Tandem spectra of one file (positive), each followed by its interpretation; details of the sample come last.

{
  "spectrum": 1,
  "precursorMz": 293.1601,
  "ms2": [[136.087,0.03,"C7H10N3+"],[139.122,0.04,"C8H15N2+"],[166.084,0.06],[202.134,0.03,"C12H16N3+ (loss of C2H5NO3)"],[219.158,0.29,"C12H19N4+ (loss of C2H2O3)"],[220.165,0.06],[221.177,0.04,"C12H21N4+ (loss of C2O3)"],[247.153,0.19,"C13H19N4O+ (loss of CH2O2)"],[248.162,0.05],[265.163,0.05,"C13H21N4O2+ (loss of CO)"],[275.147,0.08,"C14H19N4O2+ (loss of H2O)"],[277.122,0.03],[291.147,0.04],[293.160,1.00,"precursor"]]
}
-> Ion formula probably C14H21N4O3+. Confidence 0.78. It comes off at 1.2 min.

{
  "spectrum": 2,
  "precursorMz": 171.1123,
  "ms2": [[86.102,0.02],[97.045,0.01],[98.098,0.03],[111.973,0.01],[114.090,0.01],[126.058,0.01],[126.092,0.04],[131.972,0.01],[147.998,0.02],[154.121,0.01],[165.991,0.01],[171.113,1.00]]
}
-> Ion formula C8H15N2O2+; adduct and structure open. Possibly formed in the source. It comes off at 1.2 min.

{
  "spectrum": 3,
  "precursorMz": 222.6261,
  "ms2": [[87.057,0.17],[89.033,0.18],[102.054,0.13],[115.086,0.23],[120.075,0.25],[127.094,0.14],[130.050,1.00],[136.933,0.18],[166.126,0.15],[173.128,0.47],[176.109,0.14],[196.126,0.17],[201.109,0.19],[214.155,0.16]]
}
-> Unknown. It comes off at 1.2 min.

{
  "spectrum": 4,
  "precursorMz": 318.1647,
  "ms2": [[104.054,0.24],[118.088,0.19,"C5H12NO2+"],[132.101,0.40,"C6H14NO2+"],[159.078,0.71],[173.129,0.19,"C8H17N2O2+"],[187.068,1.00],[189.122,0.41,"C8H17N2O3+"],[201.121,0.34,"C9H17N2O3+"],[211.146,0.29,"C11H19N2O2+"],[254.149,0.15,"C12H20N3O3+ (loss of CH2O2 + H2O)"],[255.145,0.19],[300.158,0.27,"C13H22N3O5+ (loss of H2O)"],[316.194,0.24],[318.169,0.60]]
}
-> Ion formula probably C13H24N3O6+. This scan alone may not settle the call. Confidence 0.78. It comes off at 1.2 min.
Structure candidates for C13H23N3O6 [M+H]+, most likely first: Glu-Gly-Ile, CCC(C)C(NC(=O)CNC(=O)C(N)CCC(=O)O)C(=O)O, p=12%; Glu-Gly-Leu, CC(C)CC(NC(=O)CNC(=O)C(N)CCC(=O)O)C(=O)O, p=4%; other, p=84%

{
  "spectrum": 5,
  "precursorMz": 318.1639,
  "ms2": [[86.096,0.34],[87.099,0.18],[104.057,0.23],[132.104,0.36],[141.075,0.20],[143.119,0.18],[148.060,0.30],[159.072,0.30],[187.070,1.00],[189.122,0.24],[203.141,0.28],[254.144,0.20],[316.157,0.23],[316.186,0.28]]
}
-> Precursor loses C5H7NO3 to 189.122. Small ions: 86.096 C5H12N+. Possible markers: 86.096 (leucine or isoleucine immonium). It comes off at 1.3 min.

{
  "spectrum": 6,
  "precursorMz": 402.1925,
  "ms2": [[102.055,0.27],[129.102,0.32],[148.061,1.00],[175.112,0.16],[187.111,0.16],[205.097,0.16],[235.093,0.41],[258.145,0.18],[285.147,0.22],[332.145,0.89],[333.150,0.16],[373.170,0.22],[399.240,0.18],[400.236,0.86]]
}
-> Small ions: 102.055 C4H8NO2+. It comes off at 1.3 min.

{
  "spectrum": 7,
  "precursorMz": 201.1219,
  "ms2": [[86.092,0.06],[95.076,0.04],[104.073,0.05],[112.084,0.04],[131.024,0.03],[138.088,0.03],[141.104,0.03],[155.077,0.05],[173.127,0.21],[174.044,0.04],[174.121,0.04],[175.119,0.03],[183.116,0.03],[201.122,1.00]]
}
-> Ion formula C9H17N2O3+; adduct and structure open. This scan alone may not settle the call. It comes off at 1.3 min.

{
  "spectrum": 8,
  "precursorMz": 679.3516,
  "ms2": [[110.070,0.07,"C5H8N3+"],[215.138,0.10],[244.129,0.49],[266.121,0.32],[322.119,0.09],[323.145,0.23],[357.213,0.07],[408.239,0.13],[428.259,0.08],[436.227,0.27],[454.251,0.08],[582.324,0.06,"C26H44N7O8+ (loss of C3H3N3O)"],[677.335,0.10],[679.348,1.00,"precursor"]]
}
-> Ion formula probably C29H47N10O9+. This scan alone may not settle the call. Confidence 0.73. It comes off at 1.3 min.
Structure candidates for C29H46N10O9 [M+H]+, most likely first: CC(C)CC(NC(=O)CNC(=O)C(CCC(N)=O)NC(=O)C(N)Cc1cnc[nH]1)C(=O)N1CCCC1C(=O)NC(CCC(N)=O)C(=O)O, p=24%; CC(NC(=O)C(NC(=O)C(Cc1cnc[nH]1)NC(=O)C(N)CCC(N)=O)C(C)C)C(=O)N1CCCC1C(=O)NC(CCC(N)=O)C(=O)O (in silico), p=3%; other, p=73%

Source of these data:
Organism: Staphylococcus epidermidis
Instrument: maXis
Study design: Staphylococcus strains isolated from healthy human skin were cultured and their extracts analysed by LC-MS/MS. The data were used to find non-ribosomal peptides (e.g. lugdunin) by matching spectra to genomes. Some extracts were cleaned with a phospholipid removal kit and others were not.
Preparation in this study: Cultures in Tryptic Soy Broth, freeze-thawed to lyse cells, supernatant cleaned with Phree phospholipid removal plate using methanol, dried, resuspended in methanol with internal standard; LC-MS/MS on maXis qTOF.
Run details: setting: healthy human skin isolate; material: bacterial culture supernatant extract; medium: Tryptic Soy Broth; extract: methanol
Data set: Staphylococcus healthy skin isolates
Repository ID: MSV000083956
